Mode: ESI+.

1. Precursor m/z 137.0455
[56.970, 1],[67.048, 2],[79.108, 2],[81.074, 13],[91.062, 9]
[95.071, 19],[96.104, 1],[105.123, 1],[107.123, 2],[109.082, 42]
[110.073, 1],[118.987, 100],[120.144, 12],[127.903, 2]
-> Best ion formula, uncertain: C5H5N4O+. This scan alone may not settle the call. Some main peaks are unassigned, so the spectrum may be mixed. Eluted at 3.2 min.

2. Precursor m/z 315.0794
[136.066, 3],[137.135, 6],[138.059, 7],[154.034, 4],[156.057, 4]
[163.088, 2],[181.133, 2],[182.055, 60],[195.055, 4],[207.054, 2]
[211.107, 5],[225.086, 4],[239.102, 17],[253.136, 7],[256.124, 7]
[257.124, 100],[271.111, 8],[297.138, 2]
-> Best ion formula, uncertain: C10H16N2NaO8+. This scan alone may not settle the call. Some main peaks are unassigned, so the spectrum may be mixed. Eluted at 3.2 min.

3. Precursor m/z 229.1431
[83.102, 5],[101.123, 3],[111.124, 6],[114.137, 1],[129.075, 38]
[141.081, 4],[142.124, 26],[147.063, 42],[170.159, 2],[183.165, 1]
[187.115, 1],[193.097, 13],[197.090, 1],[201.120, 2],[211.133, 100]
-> Best ion formula, uncertain: C12H21O4+. This scan alone may not settle the call. Some main peaks are unassigned, so the spectrum may be mixed. Eluted at 3.2 min.

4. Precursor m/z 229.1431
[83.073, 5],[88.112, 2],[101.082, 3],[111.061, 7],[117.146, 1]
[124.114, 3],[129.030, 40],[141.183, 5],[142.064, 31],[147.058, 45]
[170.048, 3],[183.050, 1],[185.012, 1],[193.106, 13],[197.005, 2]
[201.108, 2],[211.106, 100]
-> Ion formula C12H21O4+; adduct and structure open. This scan alone may not settle the call. Some main peaks are unassigned, so the spectrum may be mixed. Eluted at 3.2 min.

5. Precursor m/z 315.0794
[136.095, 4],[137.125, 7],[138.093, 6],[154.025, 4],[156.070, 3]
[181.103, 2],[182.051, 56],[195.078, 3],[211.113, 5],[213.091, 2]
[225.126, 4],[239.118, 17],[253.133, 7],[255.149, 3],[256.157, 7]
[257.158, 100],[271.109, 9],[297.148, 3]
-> Ion formula C10H16N2NaO8+; adduct and structure open. This scan alone may not settle the call. Some main peaks are unassigned, so the spectrum may be mixed. Eluted at 3.3 min.

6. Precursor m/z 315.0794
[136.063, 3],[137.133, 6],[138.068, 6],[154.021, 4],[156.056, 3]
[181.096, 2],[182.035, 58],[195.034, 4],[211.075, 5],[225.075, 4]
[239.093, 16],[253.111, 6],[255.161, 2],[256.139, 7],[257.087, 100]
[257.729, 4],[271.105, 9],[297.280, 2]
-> Likely EDTA, O=C(O)CN(CCN(CC(=O)O)CC(=O)O)CC(=O)O (C10H16N2O8, [M+Na]+). This scan alone may not settle the call. Estimated probability 0.73. Eluted at 3.2 min.
Ranked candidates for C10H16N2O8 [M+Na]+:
  EDTA, O=C(O)CN(CCN(CC(=O)O)CC(=O)O)CC(=O)O 0.73
  other 0.27

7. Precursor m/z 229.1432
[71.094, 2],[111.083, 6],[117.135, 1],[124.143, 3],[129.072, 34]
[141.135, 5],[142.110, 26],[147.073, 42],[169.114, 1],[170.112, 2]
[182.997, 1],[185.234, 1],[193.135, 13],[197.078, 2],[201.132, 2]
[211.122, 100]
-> Best ion formula, uncertain: C12H21O4+. This scan alone may not settle the call. Some main peaks are unassigned, so the spectrum may be mixed. Eluted at 3.2 min.

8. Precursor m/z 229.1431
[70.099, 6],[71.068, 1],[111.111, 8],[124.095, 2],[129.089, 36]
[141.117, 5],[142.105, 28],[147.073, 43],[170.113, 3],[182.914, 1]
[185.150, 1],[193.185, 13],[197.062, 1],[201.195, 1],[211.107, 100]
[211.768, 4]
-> Best ion formula, uncertain: C12H21O4+. This scan alone may not settle the call. Some main peaks are unassigned, so the spectrum may be mixed. Eluted at 3.3 min.

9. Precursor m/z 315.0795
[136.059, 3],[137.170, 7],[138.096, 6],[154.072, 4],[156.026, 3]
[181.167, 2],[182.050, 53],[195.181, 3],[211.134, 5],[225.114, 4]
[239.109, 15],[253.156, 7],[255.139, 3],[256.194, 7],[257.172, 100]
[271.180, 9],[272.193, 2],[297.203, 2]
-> Ion formula C10H16N2NaO8+; adduct and structure open. This scan alone may not settle the call. Some main peaks are unassigned, so the spectrum may be mixed. Eluted at 3.4 min.

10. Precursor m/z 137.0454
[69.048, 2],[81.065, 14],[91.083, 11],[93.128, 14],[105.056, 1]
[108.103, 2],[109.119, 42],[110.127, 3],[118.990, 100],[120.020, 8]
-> Best ion formula, uncertain: C5H5N4O+. This scan alone may not settle the call. Some main peaks are unassigned, so the spectrum may be mixed. Eluted at 3.3 min.

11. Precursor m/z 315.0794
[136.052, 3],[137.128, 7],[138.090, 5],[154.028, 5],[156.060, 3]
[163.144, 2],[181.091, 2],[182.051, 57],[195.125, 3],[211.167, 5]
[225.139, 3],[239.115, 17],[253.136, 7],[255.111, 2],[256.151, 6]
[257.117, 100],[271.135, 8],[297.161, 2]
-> Best ion formula, uncertain: C10H16N2NaO8+. This scan alone may not settle the call. Some main peaks are unassigned, so the spectrum may be mixed. Eluted at 3.2 min.

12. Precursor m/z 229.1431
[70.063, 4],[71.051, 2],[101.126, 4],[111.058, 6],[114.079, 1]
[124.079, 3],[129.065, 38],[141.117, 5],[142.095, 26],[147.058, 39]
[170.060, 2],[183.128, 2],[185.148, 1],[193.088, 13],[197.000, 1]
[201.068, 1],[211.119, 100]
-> Best ion formula, uncertain: C12H21O4+. This scan alone may not settle the call. Some main peaks are unassigned, so the spectrum may be mixed. Eluted at 3.3 min.

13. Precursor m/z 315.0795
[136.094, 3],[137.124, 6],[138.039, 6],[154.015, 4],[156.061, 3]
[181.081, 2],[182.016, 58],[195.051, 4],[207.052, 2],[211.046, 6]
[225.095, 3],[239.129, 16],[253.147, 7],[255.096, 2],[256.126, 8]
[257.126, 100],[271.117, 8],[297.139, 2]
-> Ion formula C10H16N2NaO8+; adduct and structure open. This scan alone may not settle the call. Some main peaks are unassigned, so the spectrum may be mixed. Eluted at 3.3 min.

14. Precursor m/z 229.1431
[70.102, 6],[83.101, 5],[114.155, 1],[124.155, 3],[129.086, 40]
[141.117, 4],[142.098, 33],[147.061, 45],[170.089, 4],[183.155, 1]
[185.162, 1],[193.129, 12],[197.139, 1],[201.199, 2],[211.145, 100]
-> Best ion formula, uncertain: C12H21O4+. This scan alone may not settle the call. Some main peaks are unassigned, so the spectrum may be mixed. Eluted at 3.2 min.

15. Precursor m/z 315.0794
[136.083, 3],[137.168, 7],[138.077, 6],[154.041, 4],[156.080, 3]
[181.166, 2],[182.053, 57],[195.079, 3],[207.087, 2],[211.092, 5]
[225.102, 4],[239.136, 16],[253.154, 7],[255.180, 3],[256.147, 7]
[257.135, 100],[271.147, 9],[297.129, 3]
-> Ion formula C10H16N2NaO8+; adduct and structure open. This scan alone may not settle the call. Some main peaks are unassigned, so the spectrum may be mixed. Eluted at 3.3 min.

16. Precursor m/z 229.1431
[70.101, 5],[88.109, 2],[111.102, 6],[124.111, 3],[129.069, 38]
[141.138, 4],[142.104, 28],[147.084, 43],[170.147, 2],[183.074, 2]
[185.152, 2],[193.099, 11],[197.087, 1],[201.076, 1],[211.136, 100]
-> Best ion formula, uncertain: C12H21O4+. This scan alone may not settle the call. Eluted at 3.3 min.

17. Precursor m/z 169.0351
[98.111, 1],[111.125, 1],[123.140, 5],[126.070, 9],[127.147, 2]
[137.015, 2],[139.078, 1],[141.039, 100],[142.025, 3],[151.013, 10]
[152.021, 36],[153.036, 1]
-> Ion formula C5H5N4O3+; adduct and structure open. This scan alone may not settle the call. Eluted at 3.2 min.

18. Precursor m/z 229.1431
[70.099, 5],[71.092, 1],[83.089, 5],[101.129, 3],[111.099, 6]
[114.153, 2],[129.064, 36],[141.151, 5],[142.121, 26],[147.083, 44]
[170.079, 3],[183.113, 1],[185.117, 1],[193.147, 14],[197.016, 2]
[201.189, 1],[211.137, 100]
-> Best ion formula, uncertain: C12H21O4+. This scan alone may not settle the call. Some main peaks are unassigned, so the spectrum may be mixed. Eluted at 3.2 min.

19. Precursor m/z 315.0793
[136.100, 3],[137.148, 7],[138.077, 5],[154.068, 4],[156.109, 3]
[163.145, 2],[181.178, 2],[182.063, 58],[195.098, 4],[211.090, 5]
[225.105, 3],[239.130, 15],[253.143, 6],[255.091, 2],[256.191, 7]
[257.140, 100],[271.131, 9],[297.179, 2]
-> Ion formula C10H16N2NaO8+; adduct and structure open. This scan alone may not settle the call. Some main peaks are unassigned, so the spectrum may be mixed. Eluted at 3.2 min.

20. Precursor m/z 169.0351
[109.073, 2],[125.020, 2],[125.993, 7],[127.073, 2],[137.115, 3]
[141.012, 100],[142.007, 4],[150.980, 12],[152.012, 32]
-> Ion formula C5H5N4O3+; adduct and structure open. This scan alone may not settle the call. Some main peaks are unassigned, so the spectrum may be mixed. Eluted at 3.2 min.

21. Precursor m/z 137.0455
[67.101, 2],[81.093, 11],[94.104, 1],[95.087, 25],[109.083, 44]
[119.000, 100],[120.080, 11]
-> Best ion formula, uncertain: C5H5N4O+. This scan alone may not settle the call. Some main peaks are unassigned, so the spectrum may be mixed. Eluted at 3.2 min.

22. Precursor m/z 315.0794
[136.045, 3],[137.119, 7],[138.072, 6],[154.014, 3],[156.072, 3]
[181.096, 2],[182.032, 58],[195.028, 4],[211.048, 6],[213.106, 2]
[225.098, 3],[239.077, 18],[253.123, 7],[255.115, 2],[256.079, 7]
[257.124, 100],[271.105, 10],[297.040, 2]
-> Best ion formula, uncertain: C10H16N2NaO8+. This scan alone may not settle the call. Some main peaks are unassigned, so the spectrum may be mixed. Eluted at 3.3 min.

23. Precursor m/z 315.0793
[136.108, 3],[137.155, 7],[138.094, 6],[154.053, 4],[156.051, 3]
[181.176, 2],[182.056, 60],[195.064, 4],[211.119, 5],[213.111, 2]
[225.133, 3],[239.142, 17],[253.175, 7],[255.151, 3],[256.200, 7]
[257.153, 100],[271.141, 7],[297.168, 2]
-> Best ion formula, uncertain: C10H16N2NaO8+. This scan alone may not settle the call. Some main peaks are unassigned, so the spectrum may be mixed. Eluted at 3.2 min.

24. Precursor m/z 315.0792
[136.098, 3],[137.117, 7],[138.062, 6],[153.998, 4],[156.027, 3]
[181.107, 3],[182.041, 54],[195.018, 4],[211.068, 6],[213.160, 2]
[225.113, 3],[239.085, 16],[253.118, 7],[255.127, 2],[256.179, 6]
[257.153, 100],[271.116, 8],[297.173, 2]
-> Best ion formula, uncertain: C10H16N2NaO8+. This scan alone may not settle the call. Some main peaks are unassigned, so the spectrum may be mixed. Eluted at 3.3 min.

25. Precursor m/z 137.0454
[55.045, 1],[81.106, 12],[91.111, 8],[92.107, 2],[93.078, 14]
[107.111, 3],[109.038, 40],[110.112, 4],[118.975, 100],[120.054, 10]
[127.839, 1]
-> Best ion formula, uncertain: C5H5N4O+. This scan alone may not settle the call. Some main peaks are unassigned, so the spectrum may be mixed. Eluted at 3.3 min.

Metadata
Mass spectrometer: LTQ Orbitrap Velos (Thermo Scientific)
Run details: run type: pooled QC
Data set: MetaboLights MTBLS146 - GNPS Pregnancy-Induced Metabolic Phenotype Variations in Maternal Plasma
